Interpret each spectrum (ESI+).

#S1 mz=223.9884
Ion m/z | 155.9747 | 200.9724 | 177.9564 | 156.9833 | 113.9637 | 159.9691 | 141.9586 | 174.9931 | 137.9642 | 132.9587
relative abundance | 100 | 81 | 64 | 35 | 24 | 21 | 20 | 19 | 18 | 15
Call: Reads as inorganic or metal-containing ion. RT = 5.7 min

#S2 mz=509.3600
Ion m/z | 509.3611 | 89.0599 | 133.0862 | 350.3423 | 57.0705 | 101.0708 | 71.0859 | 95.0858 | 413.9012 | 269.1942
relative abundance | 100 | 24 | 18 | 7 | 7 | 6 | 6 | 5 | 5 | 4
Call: Low-mass fragments fit 133.0862 C6H13O3+, 101.0708 C4H9N2O+, 95.0858 C7H11+, 89.0599 C4H9O2+, 71.0859 C5H11+, 57.0705 C4H9+. Often a marker: 133.0862 (polyethylene glycol unit), 89.0599 (polyethylene glycol unit); isomers are possible. RT = 5.8 min

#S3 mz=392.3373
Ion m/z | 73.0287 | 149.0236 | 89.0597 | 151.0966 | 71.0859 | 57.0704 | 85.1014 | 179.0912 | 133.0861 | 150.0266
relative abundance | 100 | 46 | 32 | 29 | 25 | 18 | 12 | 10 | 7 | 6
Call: C21H46NO5+; most likely C21H42O5 as [M+NH4]+. No structure assigned. RT = 5.8 min.
Annotated peaks: 57.0704 C4H9+ | 71.0859 C5H11+ | 73.0287 C3H5O2+ | 85.1014 C6H13+ | 151.0966 C6H15O4+ | 179.0912 C7H15O5+
Ranked candidates for C21H42O5 [M+NH4]+: CCCCCCCCCCCCCCOCCOCCOCCOC=O (in silico): 0.19 | none of these: 0.81

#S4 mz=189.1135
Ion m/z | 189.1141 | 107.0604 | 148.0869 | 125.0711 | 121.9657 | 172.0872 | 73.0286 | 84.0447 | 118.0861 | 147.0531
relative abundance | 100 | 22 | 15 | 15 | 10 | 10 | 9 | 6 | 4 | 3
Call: Ion formula C10H13N4+; adduct and structure open. RT = 5.8 min

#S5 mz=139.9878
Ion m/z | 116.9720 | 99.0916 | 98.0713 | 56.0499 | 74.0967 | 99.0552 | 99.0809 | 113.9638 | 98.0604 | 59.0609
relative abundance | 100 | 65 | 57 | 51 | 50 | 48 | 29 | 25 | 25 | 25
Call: Unknown. RT = 5.8 min

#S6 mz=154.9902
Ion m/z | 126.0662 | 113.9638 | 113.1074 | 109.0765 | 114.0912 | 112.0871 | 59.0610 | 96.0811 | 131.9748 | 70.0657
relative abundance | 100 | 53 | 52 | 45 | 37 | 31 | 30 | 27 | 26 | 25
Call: Probably not a sample metabolite as such: iron adduct ion, FeC4H7N2O+. RT = 5.8 min

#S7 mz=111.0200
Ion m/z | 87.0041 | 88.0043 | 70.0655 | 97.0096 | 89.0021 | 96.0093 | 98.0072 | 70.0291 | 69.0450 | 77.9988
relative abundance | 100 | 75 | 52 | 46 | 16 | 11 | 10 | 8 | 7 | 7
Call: Not annotated. RT = 5.8 min

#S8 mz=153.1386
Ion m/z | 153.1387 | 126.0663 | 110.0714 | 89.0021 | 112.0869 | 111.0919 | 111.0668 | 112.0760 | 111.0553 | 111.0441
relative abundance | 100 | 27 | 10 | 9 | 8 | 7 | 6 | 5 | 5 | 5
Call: Best ion formula, uncertain: C9H17N2+. This scan alone may not settle the call. RT = 5.9 min

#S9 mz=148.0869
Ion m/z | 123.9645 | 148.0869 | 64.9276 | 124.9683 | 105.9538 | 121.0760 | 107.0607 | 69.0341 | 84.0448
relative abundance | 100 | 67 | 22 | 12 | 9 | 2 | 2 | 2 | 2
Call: Best ion formula, uncertain: C8H10N3+. This scan alone may not settle the call. Much of the strong signal is not assigned to this ion. RT = 5.9 min

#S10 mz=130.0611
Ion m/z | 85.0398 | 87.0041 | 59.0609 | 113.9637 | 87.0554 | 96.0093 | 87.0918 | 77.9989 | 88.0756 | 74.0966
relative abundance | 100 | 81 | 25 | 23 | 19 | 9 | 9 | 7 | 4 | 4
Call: C4H8N3O2+; most likely C4H7N3O2 as [M+H]+. No structure assigned. RT = 5.9 min.
Annotated peaks: 59.0609 C2H7N2+ | 85.0398 C3H5N2O+ | 87.0554 C3H7N2O+

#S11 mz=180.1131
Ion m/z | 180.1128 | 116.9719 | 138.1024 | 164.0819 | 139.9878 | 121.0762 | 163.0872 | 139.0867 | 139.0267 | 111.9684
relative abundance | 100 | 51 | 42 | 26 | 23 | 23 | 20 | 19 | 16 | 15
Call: Best ion formula, uncertain: C9H14N3O+. RT = 5.9 min.
Annotated peaks: 121.0762 C7H9N2+ | 138.1024 C7H12N3+ | 139.0867 C7H11N2O+ | 163.0872 C9H11N2O+ | 164.0819 C8H10N3O+ | 180.1128 C9H14N3O+ precursor

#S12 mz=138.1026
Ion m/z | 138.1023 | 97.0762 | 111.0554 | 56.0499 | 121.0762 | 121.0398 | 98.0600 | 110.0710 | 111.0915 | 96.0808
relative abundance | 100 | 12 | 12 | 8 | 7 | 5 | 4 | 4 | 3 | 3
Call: Best ion formula, uncertain: C7H12N3+. RT = 5.9 min.
Annotated peaks: 56.0499 C3H6N+ | 96.0808 C6H10N+ | 97.0762 C5H9N2+ | 110.0710 C5H8N3+ | 111.0915 C6H11N2+ | 121.0762 C7H9N2+ | 138.1023 C7H12N3+ precursor

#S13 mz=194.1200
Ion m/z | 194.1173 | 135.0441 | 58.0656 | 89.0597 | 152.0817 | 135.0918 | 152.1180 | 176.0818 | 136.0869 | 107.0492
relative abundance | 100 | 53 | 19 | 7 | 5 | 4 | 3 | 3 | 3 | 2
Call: C11H16NO2+; most likely C11H15NO2 as [M+H]+. No structure assigned. RT = 5.9 min.
Annotated peaks: 58.0656 C3H8N+ | 107.0492 C7H7O+ | 135.0441 C8H7O2+ | 194.1173 C11H16NO2+ precursor

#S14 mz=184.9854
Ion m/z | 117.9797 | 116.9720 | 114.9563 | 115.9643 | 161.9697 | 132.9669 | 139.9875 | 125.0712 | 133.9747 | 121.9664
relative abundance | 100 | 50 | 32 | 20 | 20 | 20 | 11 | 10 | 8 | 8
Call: Reads as inorganic or metal-containing ion. RT = 5.9 min

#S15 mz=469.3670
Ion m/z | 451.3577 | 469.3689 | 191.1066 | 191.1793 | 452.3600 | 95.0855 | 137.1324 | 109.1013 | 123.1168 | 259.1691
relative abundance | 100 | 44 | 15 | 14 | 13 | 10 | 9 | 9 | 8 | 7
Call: Best ion formula, uncertain: C31H49O3+. This scan alone may not settle the call. RT = 5.9 min.
Annotated peaks: 95.0855 C7H11+ | 109.1013 C8H13+ | 123.1168 C9H15+ | 137.1324 C10H17+ | 191.1066 C12H15O2+ | 191.1793 C14H23+ | 259.1691 C17H23O2+ | 451.3577 C31H47O2+ | 469.3689 C31H49O3+ precursor

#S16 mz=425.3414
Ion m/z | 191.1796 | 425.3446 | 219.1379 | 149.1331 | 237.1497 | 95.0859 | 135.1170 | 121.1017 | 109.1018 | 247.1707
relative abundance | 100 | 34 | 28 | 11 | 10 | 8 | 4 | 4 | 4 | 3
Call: Best ion formula, uncertain: C29H45O2+. RT = 6.0 min.
Annotated peaks: 95.0859 C7H11+ | 135.1170 C10H15+ | 149.1331 C11H17+ | 191.1796 C14H23+ | 219.1379 C14H19O2+ | 425.3446 C29H45O2+ precursor
Ranked candidates for C29H44O2 [M+H]+: CC(C)=CCCC(C)C1CCC2C3C(=O)C=C4C(C)(C)C(=O)CCC4(C)C3CCC12C: 0.05 | CC(C=O)=CC(C1=C(C)CCCC1(C)C)C12CCC3(C1)C(C(=O)CCC3(C)C)C2(C)C: 0.03 | COC(=O)C12CCC(C)(C)CC1C1=CCC3C4(C)CCC(C)=C4CCC3(C)C1(C)CC2: 0.03 | none of these: 0.89

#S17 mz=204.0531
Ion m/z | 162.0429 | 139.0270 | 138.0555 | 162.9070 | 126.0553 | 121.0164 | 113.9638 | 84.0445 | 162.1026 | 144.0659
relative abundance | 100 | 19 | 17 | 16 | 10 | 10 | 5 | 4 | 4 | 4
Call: C8H11KN3O+; most likely C8H11N3O as [M+K]+. No structure assigned. Another ion of the same compound would help confirm this. RT = 6.0 min.
Annotated peaks: 84.0445 C4H6NO+ | 121.0164 C4H6KN2+ | 139.0270 C4H8KN2O+ | 162.0429 C6H9KN3+

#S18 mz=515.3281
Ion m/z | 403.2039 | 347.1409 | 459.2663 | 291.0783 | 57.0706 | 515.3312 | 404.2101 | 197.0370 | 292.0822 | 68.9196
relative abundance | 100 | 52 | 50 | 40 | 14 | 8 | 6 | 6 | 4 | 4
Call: C31H48O4P+; most likely C31H47O4P as [M+H]+. No structure assigned. RT = 6.0 min.
Annotated peaks: 57.0706 C4H9+ | 197.0370 C9H10O3P+ | 291.0783 C15H16O4P+ | 347.1409 C19H24O4P+ | 403.2039 C23H32O4P+ | 459.2663 C27H40O4P+ | 515.3312 C31H48O4P+ precursor

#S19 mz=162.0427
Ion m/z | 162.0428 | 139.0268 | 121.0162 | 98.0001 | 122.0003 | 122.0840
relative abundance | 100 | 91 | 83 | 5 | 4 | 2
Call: Probably not a sample metabolite as such: calcium adduct ion, CaC2H10N4O2+. RT = 6.0 min

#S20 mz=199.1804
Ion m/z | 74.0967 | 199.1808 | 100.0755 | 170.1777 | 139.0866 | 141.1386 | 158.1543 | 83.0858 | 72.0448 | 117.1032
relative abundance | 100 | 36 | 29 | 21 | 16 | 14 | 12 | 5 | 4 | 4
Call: C11H23N2O+; most likely C11H22N2O as [M+H]+. No structure assigned. RT = 6.0 min.
Annotated peaks: 72.0448 C3H6NO+ | 74.0967 C4H12N+ | 83.0858 C6H11+ | 100.0755 C5H10NO+ | 141.1386 C8H17N2+ | 158.1543 C9H20NO+ | 199.1808 C11H23N2O+ precursor
Ranked candidates for C11H22N2O [M+H]+: 3-cyclohexyl-1,1-diethylurea, CCN(CC)C(=O)NC1CCCCC1: 0.36 | none of these: 0.64

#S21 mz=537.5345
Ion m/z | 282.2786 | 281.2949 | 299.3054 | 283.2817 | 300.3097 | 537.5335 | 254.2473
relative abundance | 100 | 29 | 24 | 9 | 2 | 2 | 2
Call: [M+H]+ of C34H68N2O2; a weak lead is N-[2-(hexadecanoylamino)ethyl]hexadecanamide, CCCCCCCCCCCCCCCC(=O)NCCNC(=O)CCCCCCCCCCCCCCC or something close to it. RT = 6.0 min.
Annotated peaks: 281.2949 C18H37N2+ | 282.2786 C18H36NO+ | 299.3054 C18H39N2O+ | 537.5335 C34H69N2O2+ precursor
Ranked candidates for C34H68N2O2 [M+H]+: N-[2-(hexadecanoylamino)ethyl]hexadecanamide, CCCCCCCCCCCCCCCC(=O)NCCNC(=O)CCCCCCCCCCCCCCC: 0.68 | none of these: 0.32

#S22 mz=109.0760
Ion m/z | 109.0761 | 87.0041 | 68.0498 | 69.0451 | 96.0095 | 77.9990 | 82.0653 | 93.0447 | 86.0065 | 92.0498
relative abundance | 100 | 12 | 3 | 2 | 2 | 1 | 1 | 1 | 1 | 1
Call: C6H9N2+; most likely C6H8N2 as [M+H]+. No structure assigned. RT = 6.0 min

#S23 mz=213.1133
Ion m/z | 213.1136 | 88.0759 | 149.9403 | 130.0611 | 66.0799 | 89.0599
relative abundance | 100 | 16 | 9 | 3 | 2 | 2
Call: Reads as inorganic or metal-containing ion. This scan alone may not settle the call. RT = 6.0 min

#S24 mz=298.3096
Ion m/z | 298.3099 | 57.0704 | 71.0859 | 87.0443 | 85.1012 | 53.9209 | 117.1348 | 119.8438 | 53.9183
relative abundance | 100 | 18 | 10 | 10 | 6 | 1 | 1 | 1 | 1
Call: Best ion formula, uncertain: C19H40NO+. This scan alone may not settle the call. RT = 6.0 min.
Annotated peaks: 57.0704 C4H9+ | 71.0859 C5H11+ | 85.1012 C6H13+ | 298.3099 C19H40NO+ precursor

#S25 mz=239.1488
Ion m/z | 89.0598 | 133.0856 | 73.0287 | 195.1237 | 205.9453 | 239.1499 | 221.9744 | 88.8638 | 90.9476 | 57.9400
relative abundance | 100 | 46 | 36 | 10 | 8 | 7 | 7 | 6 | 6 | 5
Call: Likely pentaethylene glycol, OCCOCCOCCOCCOCCO (C10H22O6, [M+H]+). Class: Organooxygen compounds. RT = 6.0 min.
Annotated peaks: 73.0287 C3H5O2+ | 89.0598 C4H9O2+ (piece *CCOCCO) | 133.0856 C6H13O3+ (piece *CCOCCOCCO) | 195.1237 C8H19O5+ | 239.1499 C10H23O6+ precursor
Ranked candidates for C10H22O6 [M+H]+: pentaethylene glycol, OCCOCCOCCOCCOCCO: 0.86 | none of these: 0.14

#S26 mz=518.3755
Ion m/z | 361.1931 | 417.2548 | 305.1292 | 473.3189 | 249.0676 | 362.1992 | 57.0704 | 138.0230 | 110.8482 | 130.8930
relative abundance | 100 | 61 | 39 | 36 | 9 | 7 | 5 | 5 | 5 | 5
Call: Candidate ion formulas, none certain: C31H53NO3P+, score 0.11. Mass differences fit C2H7N to 473.3189. Low-mass fragments fit 57.0704 C4H9+. RT = 6.1 min

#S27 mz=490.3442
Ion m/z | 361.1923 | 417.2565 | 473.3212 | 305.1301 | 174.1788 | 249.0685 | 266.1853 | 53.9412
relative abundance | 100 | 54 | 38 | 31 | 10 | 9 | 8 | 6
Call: Best ion formula, uncertain: C29H49NO3P+. Class: Benzene and substituted derivatives. RT = 6.1 min.
Annotated peaks: 249.0685 C13H14O3P+ | 305.1301 C17H22O3P+ | 361.1923 C21H30O3P+ | 417.2565 C25H38O3P+ | 473.3212 C29H46O3P+
Ranked candidates for C29H45O3P [M+NH4]+: bis(2,4-ditert-butylphenyl) methyl phosphite, COP(Oc1ccc(C(C)(C)C)cc1C(C)(C)C)Oc1ccc(C(C)(C)C)cc1C(C)(C)C: 0.30 | CC(C)(C)c1ccc(OP(C)(=O)Oc2ccc(C(C)(C)C)cc2C(C)(C)C)c(C(C)(C)C)c1: 0.11 | none of these: 0.59

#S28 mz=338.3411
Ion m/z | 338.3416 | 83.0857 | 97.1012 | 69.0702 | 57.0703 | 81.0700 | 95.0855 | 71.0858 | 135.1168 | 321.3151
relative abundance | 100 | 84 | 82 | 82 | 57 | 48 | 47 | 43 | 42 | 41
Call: C22H44NO+; most likely C22H43NO as [M+H]+. No structure assigned. RT = 6.1 min.
Annotated peaks: 57.0703 C4H9+ | 69.0702 C5H9+ | 71.0858 C5H11+ | 81.0700 C6H9+ | 83.0857 C6H11+ | 95.0855 C7H11+ | 97.1012 C7H13+ | 135.1168 C10H15+ | 321.3151 C22H41O+ | 338.3416 C22H44NO+ precursor

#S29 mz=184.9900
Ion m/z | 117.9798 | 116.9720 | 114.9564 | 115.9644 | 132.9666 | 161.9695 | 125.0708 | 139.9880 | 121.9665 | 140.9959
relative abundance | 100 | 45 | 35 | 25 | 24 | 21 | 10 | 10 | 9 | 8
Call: Reads as inorganic or metal-containing ion. RT = 6.1 min

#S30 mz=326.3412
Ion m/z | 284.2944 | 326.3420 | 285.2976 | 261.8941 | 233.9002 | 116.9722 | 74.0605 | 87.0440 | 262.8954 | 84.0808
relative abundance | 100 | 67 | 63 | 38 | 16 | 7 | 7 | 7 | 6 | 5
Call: C21H44NO+; most likely C21H43NO as [M+H]+. No structure assigned. RT = 6.2 min

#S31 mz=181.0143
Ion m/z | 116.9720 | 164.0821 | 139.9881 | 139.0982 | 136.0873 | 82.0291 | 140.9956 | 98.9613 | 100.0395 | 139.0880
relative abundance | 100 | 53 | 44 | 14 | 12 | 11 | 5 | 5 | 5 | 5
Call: Reads as inorganic or metal-containing ion. This scan alone may not settle the call. RT = 6.2 min

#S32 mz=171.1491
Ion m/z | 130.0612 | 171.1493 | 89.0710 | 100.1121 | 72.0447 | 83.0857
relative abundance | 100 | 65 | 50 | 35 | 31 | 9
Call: C9H19N2O+; most likely C9H18N2O as [M+H]+. No structure assigned. RT = 6.2 min.
Annotated peaks: 72.0447 C3H6NO+ | 83.0857 C6H11+ | 89.0710 C3H9N2O+ | 100.1121 C6H14N+ | 171.1493 C9H19N2O+ precursor

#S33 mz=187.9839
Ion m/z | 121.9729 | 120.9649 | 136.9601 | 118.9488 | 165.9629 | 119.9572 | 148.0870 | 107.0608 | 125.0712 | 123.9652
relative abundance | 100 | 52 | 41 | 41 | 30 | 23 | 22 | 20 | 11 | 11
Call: Reads as inorganic or metal-containing ion. RT = 6.2 min

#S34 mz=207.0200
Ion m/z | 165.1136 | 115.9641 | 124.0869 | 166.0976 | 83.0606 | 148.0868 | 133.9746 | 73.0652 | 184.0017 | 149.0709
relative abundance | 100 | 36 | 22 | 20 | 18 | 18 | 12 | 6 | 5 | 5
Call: No annotation. RT = 6.2 min

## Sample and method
Source given for the study: environmental samples
Acquired on: Q Exactive
Preparation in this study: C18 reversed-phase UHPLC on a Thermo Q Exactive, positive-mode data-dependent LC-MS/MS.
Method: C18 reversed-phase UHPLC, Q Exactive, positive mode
Title: EMP 500 Metabolomics
